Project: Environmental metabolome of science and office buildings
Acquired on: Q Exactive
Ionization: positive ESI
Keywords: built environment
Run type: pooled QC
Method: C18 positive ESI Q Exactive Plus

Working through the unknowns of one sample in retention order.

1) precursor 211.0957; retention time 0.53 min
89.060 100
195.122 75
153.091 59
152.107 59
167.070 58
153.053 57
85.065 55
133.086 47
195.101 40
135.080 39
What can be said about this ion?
Fragments with one fitting formula: 135.080 C9H11O+, 133.086 C6H13O3+, 89.060 C4H9O2+, 85.065 C5H9O+.

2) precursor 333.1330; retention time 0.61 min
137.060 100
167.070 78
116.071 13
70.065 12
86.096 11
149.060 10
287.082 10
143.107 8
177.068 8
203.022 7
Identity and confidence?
Possibly a dimer of the ion at 167.070. Fragments with one fitting formula: 143.107 C8H15O2+, 116.071 C5H10NO2+, 86.096 C5H12N+, 70.065 C4H8N+.

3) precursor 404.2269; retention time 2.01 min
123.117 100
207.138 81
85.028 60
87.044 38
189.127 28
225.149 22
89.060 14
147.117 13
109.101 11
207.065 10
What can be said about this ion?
Tentatively CC(=O)C=C(O)C1=C(C)CC(OC2OC(CO)C(O)C(O)C2O)CC1(C)C or a related isomer (C19H30O8, [M+NH4]+). (p = 0.51).
Candidates for C19H30O8 [M+NH4]+, with the chance of each: CC(=O)C=C(O)C1=C(C)CC(OC2OC(CO)C(O)C(O)C2O)CC1(C)C: 0.30; CC(=O)C=CC12OC1(C)CC(OC1OC(CO)C(O)C(O)C1O)CC2(C)C: 0.05; Citroside A, CC(=O)C=C=C1C(C)(C)CC(O)CC1(C)OC1OC(CO)C(O)C(O)C1O: 0.04; something else: 0.61
Peak assignments: 85.028 C4H5O2+; 87.044 C4H7O2+; 89.060 C4H9O2+; 109.101 C8H13+; 123.117 C9H15+; 147.117 C11H15+; 189.127 C13H17O+; 207.065 C11H11O4+; 207.138 C13H19O2+; 225.149 C13H21O3+

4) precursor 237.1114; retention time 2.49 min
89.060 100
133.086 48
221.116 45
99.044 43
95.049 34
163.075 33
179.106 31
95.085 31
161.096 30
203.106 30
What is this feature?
Tentative composition C13H17O4+. (p = 0.73).
Peak assignments: 89.060 C4H9O2+; 95.049 C6H7O+; 95.085 C7H11+; 99.044 C5H7O2+; 133.086 C6H13O3+; 161.096 C11H13O+ (loss of C2H4O3); 163.075 C10H11O2+ (loss of C3H6O2); 179.106 C11H15O2+ (loss of C2H2O2)

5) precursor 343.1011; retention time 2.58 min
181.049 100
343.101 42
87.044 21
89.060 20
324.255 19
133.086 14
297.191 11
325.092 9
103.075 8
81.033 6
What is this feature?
Tentatively COc1cc(C(=O)OCC2OC(O)C(O)C(O)C2O)cc(OC)c1O or a related isomer (C15H20O10, [M+H-H2O]+). (p = 0.50).
Candidates for C15H20O10 [M+H-H2O]+, with the chance of each: COc1cc(C(=O)OCC2OC(O)C(O)C(O)C2O)cc(OC)c1O: 0.38; Benzoic acid + 1O, 2MeO, O-Hex, COc1cc(C(=O)OC2OC(CO)C(O)C(O)C2O)cc(OC)c1O: 0.09; something else: 0.53
Peak assignments: 81.033 C5H5O+; 87.044 C4H7O2+; 89.060 C4H9O2+; 103.075 C5H11O2+; 133.086 C6H13O3+; 181.049 C9H9O4+; 325.092 C15H17O8+ (loss of H2O); 343.101 C15H19O9+ (precursor)

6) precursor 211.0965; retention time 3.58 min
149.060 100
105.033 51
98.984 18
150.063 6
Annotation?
[M+H]+ of C11H14O4, probably 2-(2-Hydroxyethoxy)ethyl benzoate, O=C(OCCOCCO)c1ccccc1. (p = 0.75).
Candidates for C11H14O4 [M+H]+, with the chance of each: 2-(2-Hydroxyethoxy)ethyl benzoate, O=C(OCCOCCO)c1ccccc1: 0.75; something else: 0.25
Peak assignments: 105.033 C7H5O+ benzoyl; 149.060 C9H9O2+ (piece *CCOC(=O)c1ccccc1)

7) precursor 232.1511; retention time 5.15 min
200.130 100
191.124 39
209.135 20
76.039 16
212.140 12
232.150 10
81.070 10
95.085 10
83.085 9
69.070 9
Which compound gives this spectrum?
No annotation.

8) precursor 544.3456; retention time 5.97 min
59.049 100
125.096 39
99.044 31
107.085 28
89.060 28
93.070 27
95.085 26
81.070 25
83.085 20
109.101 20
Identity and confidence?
C28H50NO9+; most likely C28H46O9 as [M+NH4]+. No structure assigned. (p = 0.79).
Peak assignments: 59.049 C3H7O+; 81.070 C6H9+; 83.085 C6H11+; 89.060 C4H9O2+; 93.070 C7H9+; 95.085 C7H11+; 99.044 C5H7O2+; 107.085 C8H11+; 109.101 C8H13+; 125.096 C8H13O+

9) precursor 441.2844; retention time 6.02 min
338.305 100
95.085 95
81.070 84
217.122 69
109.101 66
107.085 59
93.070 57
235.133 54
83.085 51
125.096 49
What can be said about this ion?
Fragments with one fitting formula: 125.096 C8H13O+, 109.101 C8H13+, 107.085 C8H11+, 95.085 C7H11+, 93.070 C7H9+, 83.085 C6H11+, 81.070 C6H9+.

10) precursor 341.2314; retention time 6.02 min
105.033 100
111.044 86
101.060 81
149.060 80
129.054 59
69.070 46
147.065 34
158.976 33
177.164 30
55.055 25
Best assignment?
Tentative composition C19H33O5+. Another ion of the same compound would help confirm this. (p = 0.81).
Peak assignments: 55.055 C4H7+; 69.070 C5H9+; 101.060 C5H9O2+; 105.033 C7H5O+; 111.044 C6H7O2+; 129.054 C6H9O3+; 147.065 C6H11O4+; 149.060 C9H9O2+; 177.164 C13H21+

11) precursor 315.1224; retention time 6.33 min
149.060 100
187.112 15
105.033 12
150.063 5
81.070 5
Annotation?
Tentatively Diethylene glycol dibenzoate, O=C(OCCOCCOC(=O)c1ccccc1)c1ccccc1 (C18H18O5, [M+H]+). (p = 0.60).
Candidates for C18H18O5 [M+H]+, with the chance of each: Diethylene glycol dibenzoate, O=C(OCCOCCOC(=O)c1ccccc1)c1ccccc1: 0.60; something else: 0.40
Peak assignments: 81.070 C6H9+; 105.033 C7H5O+; 149.060 C9H9O2+; 187.112 C13H15O+

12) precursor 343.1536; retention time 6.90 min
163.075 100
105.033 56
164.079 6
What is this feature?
Tentatively Di(propylene glycol) dibenzoate, CC(COCC(C)OC(=O)c1ccccc1)OC(=O)c1ccccc1 (C20H22O5, [M+H]+). Likely class: Benzene and substituted derivatives. (p = 0.61).
Candidates for C20H22O5 [M+H]+, with the chance of each: Di(propylene glycol) dibenzoate, CC(COCC(C)OC(=O)c1ccccc1)OC(=O)c1ccccc1: 0.61; 2-(2-benzoyloxypropoxy)propyl benzoate, CC(COC(=O)c1ccccc1)OCC(C)OC(=O)c1ccccc1: 0.11; 3-(3-benzoyloxypropoxy)propyl benzoate, O=C(OCCCOCCCOC(=O)c1ccccc1)c1ccccc1: 0.10; 2-(1-benzoyloxypropan-2-yloxy)propyl benzoate, CC(COC(=O)c1ccccc1)OC(C)COC(=O)c1ccccc1: 0.09; something else: 0.09
Peak assignments: 105.033 C7H5O+; 163.075 C10H11O2+

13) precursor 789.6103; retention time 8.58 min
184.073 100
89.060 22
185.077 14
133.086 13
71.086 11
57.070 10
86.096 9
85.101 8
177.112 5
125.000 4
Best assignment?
Tentative composition C43H86N2O8P+.
Peak assignments: 57.070 C4H9+; 71.086 C5H11+; 85.101 C6H13+; 86.096 C5H12N+; 125.000 C2H6O4P+; 184.073 C5H15NO4P+

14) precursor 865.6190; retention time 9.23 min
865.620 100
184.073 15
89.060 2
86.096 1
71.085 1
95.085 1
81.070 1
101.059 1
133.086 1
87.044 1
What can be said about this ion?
Fragments with one fitting formula: 133.086 C6H13O3+, 101.059 C5H9O2+, 95.085 C7H11+, 89.060 C4H9O2+, 87.044 C4H7O2+, 86.096 C5H12N+, 81.070 C6H9+, 71.085 C5H11+.

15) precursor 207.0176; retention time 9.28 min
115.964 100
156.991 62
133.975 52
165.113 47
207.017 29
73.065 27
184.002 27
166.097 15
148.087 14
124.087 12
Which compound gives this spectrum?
No annotation.
